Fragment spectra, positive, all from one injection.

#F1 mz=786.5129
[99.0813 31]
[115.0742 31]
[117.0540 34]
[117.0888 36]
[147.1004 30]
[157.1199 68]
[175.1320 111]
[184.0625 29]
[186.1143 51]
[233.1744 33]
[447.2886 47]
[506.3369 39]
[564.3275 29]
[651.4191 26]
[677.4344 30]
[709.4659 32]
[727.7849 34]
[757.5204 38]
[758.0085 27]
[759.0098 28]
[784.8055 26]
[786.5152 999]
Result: Small ions: 117.0540 C5H9O3+, 99.0813 C6H11O+. Observed at 9.2 min.

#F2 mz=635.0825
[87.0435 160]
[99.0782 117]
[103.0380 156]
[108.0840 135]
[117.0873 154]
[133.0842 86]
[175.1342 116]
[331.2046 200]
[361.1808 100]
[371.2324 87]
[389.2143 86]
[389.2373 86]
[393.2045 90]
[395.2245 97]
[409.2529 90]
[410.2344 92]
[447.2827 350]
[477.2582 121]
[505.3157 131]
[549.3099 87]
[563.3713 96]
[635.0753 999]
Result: Small ions: 103.0380 C4H7O3+, 87.0435 C4H7O2+. Observed at 9.2 min.

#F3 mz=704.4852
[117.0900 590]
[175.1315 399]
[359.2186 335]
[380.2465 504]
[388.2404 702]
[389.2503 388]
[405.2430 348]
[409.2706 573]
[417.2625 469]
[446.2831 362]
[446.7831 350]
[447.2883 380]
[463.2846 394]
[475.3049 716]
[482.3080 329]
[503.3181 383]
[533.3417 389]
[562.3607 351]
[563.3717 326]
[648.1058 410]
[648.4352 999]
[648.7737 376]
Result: Not annotated. Observed at 10.5 min.

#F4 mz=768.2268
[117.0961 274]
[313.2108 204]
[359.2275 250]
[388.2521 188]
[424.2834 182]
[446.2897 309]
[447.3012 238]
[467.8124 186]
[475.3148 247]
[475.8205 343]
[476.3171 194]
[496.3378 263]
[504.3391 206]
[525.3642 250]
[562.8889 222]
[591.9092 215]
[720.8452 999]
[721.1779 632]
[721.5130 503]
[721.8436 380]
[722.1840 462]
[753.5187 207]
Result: Losses from the precursor: C2H6O to 722.1840. Observed at 11.2 min.

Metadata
Organism or sample type: Mus musculus
MS platform: maXis
Method: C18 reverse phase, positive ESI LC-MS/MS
Treatment stage: Post-treatment
Treatment: drinking water only (control)
Material: feces
Time: day after treatment: d9
